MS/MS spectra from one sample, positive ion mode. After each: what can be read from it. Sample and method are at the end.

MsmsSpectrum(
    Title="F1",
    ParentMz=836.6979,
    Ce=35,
    peaks={89.0597: 69.6, 90.0634: 5.6, 95.0857: (7.3, "C7H11+"), 97.1011: (10.6, "C7H13+"), 97.9634: 5.7, 104.9218: 5.7, 108.0512: 6.7, 109.1012: (11.1, "C8H13+"), 117.0913: (13.7, "C6H13O2+"), 121.1013: (15.7, "C9H13+"), 130.0208: 8.9, 133.0860: 100.0, 133.1015: 14.9, 134.0894: 10.6, 177.1125: 47.6, 221.1391: 18.6, 254.1477: 14.0, 386.0882: 11.4, 391.6912: 11.1, 490.3506: 11.5, 509.3856: (19.5, "C30H53O6+"), 536.4053: (38.2, "C32H56O6+•"), 537.4089: 42.0, 563.4449: 12.1, 590.5011: (11.9, "C33H68NO7+"), 603.5366: (19.7, "C39H71O4+"), 605.5432: 27.5, 767.0219: 12.2, 801.6575: (16.6, "C50H89O7+ (H2O + NH3 lost)")}
)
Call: Tentative composition C50H94NO8+. The spectrum may be mixed. tR 557 s.

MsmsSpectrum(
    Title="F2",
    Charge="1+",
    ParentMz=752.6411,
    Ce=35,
    peaks={95.0853: (26.3, "C7H11+"), 265.2527: (4.3, "C18H33O+"), 453.3587: (79.8, "C27H49O5+"), 479.3743: (100.0, "C29H51O5+"), 577.5201: (58.0, "C37H69O4+ (C8H17NO3 lost)")}
)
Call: Tentative composition C45H86NO7+. tR 560 s.

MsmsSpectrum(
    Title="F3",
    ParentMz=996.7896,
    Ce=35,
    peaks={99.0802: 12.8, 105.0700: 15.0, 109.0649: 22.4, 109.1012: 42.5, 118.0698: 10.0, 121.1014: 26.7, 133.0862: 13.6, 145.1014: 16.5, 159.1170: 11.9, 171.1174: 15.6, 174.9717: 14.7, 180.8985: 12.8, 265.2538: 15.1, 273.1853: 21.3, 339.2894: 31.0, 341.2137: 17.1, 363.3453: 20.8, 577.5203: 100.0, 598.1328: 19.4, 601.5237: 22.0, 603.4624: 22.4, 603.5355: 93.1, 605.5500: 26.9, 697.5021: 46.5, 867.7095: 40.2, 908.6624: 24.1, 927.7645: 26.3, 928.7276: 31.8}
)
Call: Precursor loses C5H8 to 928.7276. Low-mass fragments fit 171.1174 C13H15+, 159.1170 C12H15+, 145.1014 C11H13+, 121.1014 C9H13+, 109.1012 C8H13+, 109.0649 C7H9O+, 105.0700 C8H9+. No confident formula. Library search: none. tR 560 s.

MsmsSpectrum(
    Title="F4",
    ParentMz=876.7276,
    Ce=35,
    peaks={93.0698: (34.0, "C7H9+"), 95.0855: (60.3, "C7H11+"), 97.1012: (29.8, "C7H13+"), 107.0857: (20.7, "C8H11+"), 109.1013: (24.1, "C8H13+"), 119.0857: (17.5, "C9H11+"), 121.1012: (28.6, "C9H13+"), 133.0860: 100.0, 133.1013: 19.6, 135.1169: (28.7, "C10H15+"), 149.1326: (21.7, "C11H17+"), 177.1124: 45.0, 223.0637: (20.8, "C14H9NO2+•"), 225.0436: 26.3, 275.2006: (30.4, "C18H27O2+"), 277.2174: (29.9, "C18H29O2+"), 282.2069: (29.3, "C16H28NO3+"), 299.0627: 28.2, 313.3107: (23.3, "C20H41O2+"), 355.0710: 23.5, 545.4583: (52.6, "C35H61O4+"), 547.4733: (44.7, "C35H63O4+"), 549.4891: (72.6, "C35H65O4+"), 559.4376: (25.9, "C35H59O5+"), 571.4729: (24.1, "C37H63O4+"), 573.4906: 28.8, 575.5029: (17.8, "C37H67O4+"), 577.4481: (32.7, "C35H61O6+"), 577.5184: (21.0, "C37H69O4+"), 585.4510: 29.6, 587.4684: (40.9, "C37H63O5+"), 603.4614: (41.6, "C37H63O6+"), 603.5354: (17.5, "C39H71O4+"), 825.6983: 27.0, 841.6938: (24.1, "C53H93O7+ (H2O + NH3 lost)"), 859.6351: 40.3}
)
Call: The ion is C53H98NO8+. A better scan would help confirm this. tR 560 s.

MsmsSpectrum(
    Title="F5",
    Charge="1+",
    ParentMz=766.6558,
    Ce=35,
    peaks={95.0855: (10.6, "C7H11+"), 109.1012: (13.1, "C8H13+"), 121.1012: (5.3, "C9H13+"), 137.0960: (4.5, "C9H13O+"), 264.2690: (6.1, "C18H34N+"), 465.3577: (5.2, "C28H49O5+"), 466.3624: 12.4, 467.3731: (45.4, "C28H51O5+"), 475.3795: 5.0, 493.3901: (100.0, "C30H53O5+"), 495.4062: (19.7, "C30H55O5+"), 521.4215: (10.4, "C32H57O5+"), 549.4890: (22.5, "C35H65O4+"), 551.5027: (6.3, "C35H67O4+"), 577.5201: (51.5, "C37H69O4+ (C9H19NO3 lost)"), 604.5394: 4.4, 605.5427: 8.0}
)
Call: Tentative composition C46H88NO7+. tR 558 s.

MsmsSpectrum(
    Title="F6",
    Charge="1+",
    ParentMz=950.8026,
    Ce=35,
    peaks={95.0857: (11.0, "C7H11+"), 97.1013: (4.1, "C7H13+"), 107.0858: (4.5, "C8H11+"), 109.1014: (10.1, "C8H13+"), 121.1014: (6.4, "C9H13+"), 135.1172: (7.3, "C10H15+"), 265.2532: (6.8, "C18H33O+"), 277.2168: (13.5, "C18H29O2+"), 339.2905: (12.9, "C21H39O3+"), 491.3751: (17.8, "C30H51O5+"), 493.3901: (92.9, "C30H53O5+"), 533.4212: (64.2, "C33H57O5+"), 577.5187: (6.2, "C37H69O4+"), 603.5358: (100.0, "C39H71O4+"), 615.4995: 55.6, 633.5089: (25.1, "C39H69O6+"), 773.6294: 27.1, 897.7527: (13.1, "C57H101O7+ (2 H2O + NH3 lost)")}
)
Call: Tentative composition C57H108NO9+. tR 558 s.

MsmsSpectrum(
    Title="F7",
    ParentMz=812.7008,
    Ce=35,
    peaks={87.0442: (11.2, "C4H7O2+"), 89.0596: 12.7, 89.8659: 5.3, 95.0855: (36.5, "C7H11+"), 95.0883: 5.9, 97.1014: (6.1, "C7H13+"), 98.0210: 5.4, 109.1011: (7.1, "C8H13+"), 133.0860: 21.6, 141.0330: 7.5, 146.9818: 10.5, 169.0532: 8.6, 184.0732: (20.2, "C9H12O4+•"), 262.2535: (16.9, "C18H32N+"), 263.2567: 10.9, 264.2690: (13.4, "C18H34N+"), 265.2729: 17.7, 275.8655: 9.3, 284.1723: 9.0, 308.8758: 9.5, 338.1550: 10.0, 339.2909: (13.5, "C21H39O3+"), 453.3592: (93.1, "C27H49O5+"), 479.3748: 100.0, 547.9293: 13.9, 574.5402: (10.9, "C34H72NO5+"), 577.5204: (70.7, "C37H69O4+"), 614.6142: 10.9, 753.5977: 21.8, 794.6787: 15.8}
)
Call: Tentative composition C48H94NO8+. Another ion of the same compound would help confirm this. tR 559 s.

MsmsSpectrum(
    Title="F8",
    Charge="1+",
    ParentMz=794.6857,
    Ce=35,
    peaks={89.0597: 13.2, 93.0699: (10.3, "C7H9+"), 95.0855: (37.2, "C7H11+"), 97.1011: (15.4, "C7H13+"), 107.0855: (12.7, "C8H11+"), 109.1012: (23.5, "C8H13+"), 119.0856: (11.7, "C9H11+"), 121.1013: (24.8, "C9H13+"), 123.1170: (14.5, "C9H15+"), 133.0860: 10.4, 135.1169: (22.1, "C10H15+"), 137.0596: (10.5, "C8H9O2+"), 173.1162: 13.0, 228.7763: 11.5, 239.1277: (18.2, "C13H19O4+"), 257.9348: 12.2, 334.3097: (11.9, "C22H40NO+"), 339.2903: (57.3, "C21H39O3+"), 401.9504: 11.4, 453.3592: (12.6, "C27H49O5+"), 477.3935: (12.6, "C30H53O4+"), 493.3901: (49.2, "C30H53O5+"), 494.3938: 59.0, 495.3644: 14.7, 495.4019: 100.0, 520.4087: 23.2, 521.3853: 38.3, 521.4208: (16.9, "C32H57O5+"), 575.5052: (18.3, "C37H67O4+"), 577.5175: (71.0, "C37H69O4+"), 603.5367: (37.4, "C39H71O4+ (C9H21NO3 lost)"), 605.5474: 36.3, 727.3836: 13.0, 727.9709: 13.5, 759.6467: (39.6, "C48H87O6+ (H2O + NH3 lost)"), 794.6918: (23.3, "C48H92NO7+ (precursor)")}
)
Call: Tentative composition C48H92NO7+. A better scan would help confirm this. tR 559 s.

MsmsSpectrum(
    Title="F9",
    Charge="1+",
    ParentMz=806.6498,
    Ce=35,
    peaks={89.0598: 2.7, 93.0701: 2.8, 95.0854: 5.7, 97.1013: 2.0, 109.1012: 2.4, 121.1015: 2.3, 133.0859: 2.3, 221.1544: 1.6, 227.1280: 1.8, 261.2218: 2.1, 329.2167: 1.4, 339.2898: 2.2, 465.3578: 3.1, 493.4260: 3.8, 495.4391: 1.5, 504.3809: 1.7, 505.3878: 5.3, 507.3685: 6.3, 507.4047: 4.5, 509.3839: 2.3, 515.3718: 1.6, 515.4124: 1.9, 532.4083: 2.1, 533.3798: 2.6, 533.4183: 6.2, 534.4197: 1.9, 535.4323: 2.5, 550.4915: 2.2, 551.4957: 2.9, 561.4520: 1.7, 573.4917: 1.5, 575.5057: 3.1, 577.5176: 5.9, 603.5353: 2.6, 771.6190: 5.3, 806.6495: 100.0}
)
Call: Low-mass fragments fit 121.1015 C9H13+, 109.1012 C8H13+, 97.1013 C7H13+, 95.0854 C7H11+, 93.0701 C7H9+, 89.0598 C4H9O2+. Commonly read as 89.0598 (polyethylene glycol unit), though other structures fit. No confident formula. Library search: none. The spectrum may be mixed. tR 556 s.

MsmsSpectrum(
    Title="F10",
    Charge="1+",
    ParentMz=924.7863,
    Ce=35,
    peaks={95.0854: (9.0, "C7H11+"), 97.1011: (4.6, "C7H13+"), 107.0855: (4.5, "C8H11+"), 109.1010: (10.6, "C8H13+"), 121.1011: (6.0, "C9H13+"), 149.1325: (4.0, "C11H17+"), 265.2531: (5.7, "C18H33O+"), 277.2162: (13.9, "C18H29O2+"), 313.2741: (6.0, "C19H37O3+"), 339.2904: (4.2, "C21H39O3+"), 467.3741: (27.1, "C28H51O5+"), 491.3753: 15.3, 493.3901: (70.0, "C30H53O5+"), 507.4062: (13.1, "C31H55O5+"), 533.4214: 31.8, 577.5203: (100.0, "C37H69O4+"), 589.4835: 19.3, 607.4933: (6.2, "C37H67O6+"), 615.5001: 32.8, 633.5089: 14.2, 747.6147: 26.5, 871.7406: (11.5, "C55H99O7+ (2 H2O + NH3 lost)")}
)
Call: Tentative composition C55H106NO9+. tR 559 s.

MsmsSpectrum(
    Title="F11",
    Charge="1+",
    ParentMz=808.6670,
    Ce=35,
    peaks={95.0857: (10.8, "C7H11+"), 97.1013: (14.2, "C7H13+"), 107.0857: (6.7, "C8H11+"), 109.1013: (8.8, "C8H13+"), 121.1014: (4.9, "C9H13+"), 125.0963: (11.6, "C8H13O+"), 135.1170: (5.8, "C10H15+"), 171.1019: (8.1, "C9H15O3+"), 189.1125: (13.4, "C9H17O4+"), 227.1284: (57.8, "C12H19O4+"), 253.1442: (8.3, "C14H21O4+"), 265.2534: (7.0, "C18H33O+"), 491.3748: (13.1, "C30H51O5+"), 507.3694: (19.5, "C30H51O6+"), 509.3850: (100.0, "C30H53O6+"), 511.3989: (6.8, "C30H55O6+"), 517.3880: 4.5, 535.4006: (20.1, "C32H55O6+"), 573.4888: (4.8, "C37H65O4+"), 577.5203: (17.1, "C37H69O4+"), 603.5358: (39.4, "C39H71O4+"), 773.6301: (45.8, "C48H85O7+ (H2O + NH3 lost)")}
)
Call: Tentative composition C48H90NO8+. tR 559 s.

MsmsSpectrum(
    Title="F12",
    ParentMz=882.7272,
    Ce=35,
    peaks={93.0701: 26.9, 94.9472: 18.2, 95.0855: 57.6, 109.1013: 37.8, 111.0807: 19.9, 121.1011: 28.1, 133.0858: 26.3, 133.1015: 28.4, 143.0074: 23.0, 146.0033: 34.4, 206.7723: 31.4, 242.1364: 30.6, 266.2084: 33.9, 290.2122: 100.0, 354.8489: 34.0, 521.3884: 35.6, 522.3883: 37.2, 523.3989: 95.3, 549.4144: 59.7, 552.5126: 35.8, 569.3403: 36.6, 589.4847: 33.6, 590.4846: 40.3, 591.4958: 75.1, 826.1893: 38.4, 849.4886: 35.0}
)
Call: Low-mass fragments fit 121.1011 C9H13+, 111.0807 C7H11O+, 109.1013 C8H13+, 95.0855 C7H11+, 93.0701 C7H9+. No confident formula. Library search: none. tR 559 s.

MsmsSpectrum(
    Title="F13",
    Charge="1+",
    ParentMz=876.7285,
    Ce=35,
    peaks={93.0700: (20.5, "C7H9+"), 95.0855: (38.9, "C7H11+"), 97.1012: (16.3, "C7H13+"), 109.1012: (29.1, "C8H13+"), 117.0913: (18.1, "C6H13O2+"), 121.1013: (22.8, "C9H13+"), 133.0861: 100.0, 133.1012: 17.9, 135.1169: (16.2, "C10H15+"), 177.1124: 59.1, 221.1392: 15.7, 275.2011: (41.7, "C18H27O2+"), 277.2163: (21.4, "C18H29O2+"), 279.2327: (20.8, "C18H31O2+"), 282.2069: (14.3, "C16H28NO3+"), 293.2119: (36.2, "C18H29O3+"), 311.2579: (19.9, "C19H35O3+"), 313.3106: (23.0, "C20H41O2+"), 339.2907: (16.5, "C21H39O3+"), 521.4590: 15.4, 545.4570: (26.5, "C35H61O4+"), 547.4739: (35.0, "C35H63O4+"), 549.4886: (61.6, "C35H65O4+"), 559.4352: (41.9, "C35H59O5+"), 575.5041: (31.7, "C37H67O4+"), 577.4459: (29.2, "C35H61O6+"), 577.5222: 16.4, 585.4541: 35.2, 587.4689: (27.2, "C37H63O5+"), 603.4637: (30.3, "C37H63O6+"), 604.5405: (15.4, "C39H72O4+•"), 605.4820: 21.1, 631.4963: (23.0, "C39H67O6+"), 825.6943: 17.1, 841.6929: (20.2, "C53H93O7+ (H2O + NH3 lost)"), 859.6350: 53.3}
)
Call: Tentative composition C53H98NO8+. The spectrum may be mixed. tR 557 s.

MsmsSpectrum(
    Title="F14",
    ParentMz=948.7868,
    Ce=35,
    peaks={95.0856: (25.4, "C7H11+"), 97.1012: (13.1, "C7H13+"), 107.0856: (9.5, "C8H11+"), 109.1013: (17.8, "C8H13+"), 119.0857: (10.9, "C9H11+"), 121.1011: (15.1, "C9H13+"), 133.0859: 10.1, 133.1014: 9.4, 135.1169: (18.5, "C10H15+"), 149.1328: (9.6, "C11H17+"), 161.1326: (8.2, "C12H17+"), 177.1275: (8.7, "C12H17O+"), 247.2423: (8.0, "C18H31+"), 259.2061: (10.4, "C18H27O+"), 265.2534: (10.2, "C18H33O+"), 275.2012: (25.9, "C18H27O2+"), 277.2165: (11.6, "C18H29O2+"), 293.2115: (26.2, "C18H29O3+"), 339.2896: (21.7, "C21H39O3+"), 493.3900: (31.7, "C30H53O5+"), 531.4052: (13.0, "C33H55O5+"), 549.4150: (24.4, "C33H57O6+"), 577.5193: (19.1, "C37H69O4+"), 601.5208: (18.0, "C39H69O4+"), 603.5361: (100.0, "C39H71O4+"), 613.4830: 30.5, 615.4981: (21.7, "C39H67O5+"), 617.5146: (21.3, "C39H69O5+"), 619.5350: 9.1, 629.4767: 8.9, 631.4939: (72.4, "C39H67O6+"), 649.5048: (14.6, "C39H69O7+"), 879.7438: 9.3, 895.7363: (20.7, "C57H99O7+ (2 H2O + NH3 lost)"), 913.7496: (10.9, "C57H101O8+ (H2O + NH3 lost)"), 931.6912: 8.1}
)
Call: Tentative composition C57H106NO9+. tR 558 s.

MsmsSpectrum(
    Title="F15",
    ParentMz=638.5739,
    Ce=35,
    peaks={81.0698: (13.0, "C6H9+"), 83.0855: (8.8, "C6H11+"), 85.1012: (4.5, "C6H13+"), 89.0597: 22.9, 93.0699: (5.1, "C7H9+"), 95.0855: (17.0, "C7H11+"), 97.1012: (7.2, "C7H13+"), 109.1012: (9.6, "C8H13+"), 121.1010: (9.6, "C9H13+"), 123.1169: (4.9, "C9H15+"), 133.0860: 11.9, 135.1169: (7.2, "C10H15+"), 149.1325: (4.8, "C11H17+"), 177.1122: 6.0, 337.2744: (29.9, "C21H37O3+"), 339.2903: (91.7, "C21H39O3+"), 341.3060: (38.5, "C21H41O3+"), 603.5361: (100.0, "C39H71O4+ (H2O + NH3 lost)")}
)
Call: Tentative composition C39H76NO5+. The spectrum may be mixed. tR 557 s.

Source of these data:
Acquired on: Obitrap ID-X Tribrid
Method: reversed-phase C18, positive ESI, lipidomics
Run type: pooled QC
Sample metadata: material: Bone
Study: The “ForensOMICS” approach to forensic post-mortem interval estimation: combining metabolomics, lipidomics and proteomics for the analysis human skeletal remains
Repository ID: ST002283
